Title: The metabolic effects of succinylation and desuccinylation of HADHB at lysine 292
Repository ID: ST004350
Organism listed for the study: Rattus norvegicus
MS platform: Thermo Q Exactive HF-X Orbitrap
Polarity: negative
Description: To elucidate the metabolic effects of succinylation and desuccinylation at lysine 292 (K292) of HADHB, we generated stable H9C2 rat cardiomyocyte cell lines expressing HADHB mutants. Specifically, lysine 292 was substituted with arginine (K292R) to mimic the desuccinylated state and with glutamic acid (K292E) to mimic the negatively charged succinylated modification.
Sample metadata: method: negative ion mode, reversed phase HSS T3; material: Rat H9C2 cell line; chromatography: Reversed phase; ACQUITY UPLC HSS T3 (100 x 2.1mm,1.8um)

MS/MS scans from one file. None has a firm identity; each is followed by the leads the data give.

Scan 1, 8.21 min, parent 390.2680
390.2638	100	C20H40NO4S- (precursor)
79.9562	13
106.9798	7	C2H3O3S-
80.9641	7	HO3S-
124.0063	4	C2H6NO3S-
96.9590	1	HO4S-
324.2882	1	C20H38NO2- (loss of H2O2S)
282.2834	1
-> [M-H]- of C20H41NO4S; a weak lead is Tau-C18:0, CCCCCCCCCCCCCCCCCC(=O)NCCS(=O)(=O)O or something close to it.
Chance of each structure for C20H41NO4S [M-H]-: Tau-C18:0, CCCCCCCCCCCCCCCCCC(=O)NCCS(=O)(=O)O 60%; other 40%

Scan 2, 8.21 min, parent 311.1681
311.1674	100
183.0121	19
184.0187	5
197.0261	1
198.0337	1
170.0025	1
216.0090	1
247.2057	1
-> C17H27O3S-; most likely C17H28O3S as [M-H]-. No structure assigned.

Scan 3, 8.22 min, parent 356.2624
312.2721	100	C19H38NS- (loss of CO2)
87.0075	13
72.9979	12
78.9578	11
83.0495	11	C5H7O-
313.2754	10
116.9273	7
309.3133	5
99.9249	4
117.9272	4
-> C20H38NO2S-; most likely C20H39NO2S as [M-H]-. No structure assigned.
Chance of each structure for C20H39NO2S [M-H]-: CCCCCCCCCCCCCCCCC1NC(C(=O)O)CS1 (in silico) 10%; CCCCCCCCC=CCCCCCCCNC(CS)C(=O)O (in silico) 3%; other 87%

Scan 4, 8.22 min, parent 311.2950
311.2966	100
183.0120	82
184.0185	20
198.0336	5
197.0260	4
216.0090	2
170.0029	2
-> Best ion formula, uncertain: C20H39O2-.

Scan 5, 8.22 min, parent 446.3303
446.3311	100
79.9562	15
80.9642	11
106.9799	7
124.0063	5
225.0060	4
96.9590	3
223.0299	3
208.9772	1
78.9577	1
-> Ranked ion formulas (unconfirmed): C24H48NO4S-, score 0.87. The first would be C24H49NO4S as [M-H]-. If C24H48NO4S-: main product ions: 124.0063 C2H6NO3S-, 106.9799 C2H3O3S-, 96.9590 HO4S-, 80.9642 HO3S-.

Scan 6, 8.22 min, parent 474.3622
474.3604	100	C26H52NO4S- (precursor)
79.9559	17
80.9639	13	HO3S-
106.9793	7	C2H3O3S-
124.0060	5	C2H6NO3S-
96.9587	4	HO4S-
78.9576	3
281.2510	2
205.1609	2	C11H25OS-
206.1617	2
-> [M-H]- of C26H53NO4S; a weak lead is N-tetracosanoyl-taurine, CCCCCCCCCCCCCCCCCCCCCCCC(=O)NCCS(=O)(=O)O or something close to it.
Chance of each structure for C26H53NO4S [M-H]-: N-tetracosanoyl-taurine, CCCCCCCCCCCCCCCCCCCCCCCC(=O)NCCS(=O)(=O)O 63%; other 37%

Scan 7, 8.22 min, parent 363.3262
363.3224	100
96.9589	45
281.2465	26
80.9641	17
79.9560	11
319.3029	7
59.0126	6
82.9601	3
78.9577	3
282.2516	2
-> C24H43O2-; most likely C24H44O2 as [M-H]-. No structure assigned.

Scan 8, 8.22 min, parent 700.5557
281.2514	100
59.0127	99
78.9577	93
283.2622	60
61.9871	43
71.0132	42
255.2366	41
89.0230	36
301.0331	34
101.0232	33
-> Fragments with one fitting formula: 101.0232 C4H5O3-, 89.0230 C3H5O3-, 71.0132 C3H3O2-, 59.0127 C2H3O2-. Often a marker: 89.0230 (lactate); isomers are possible.
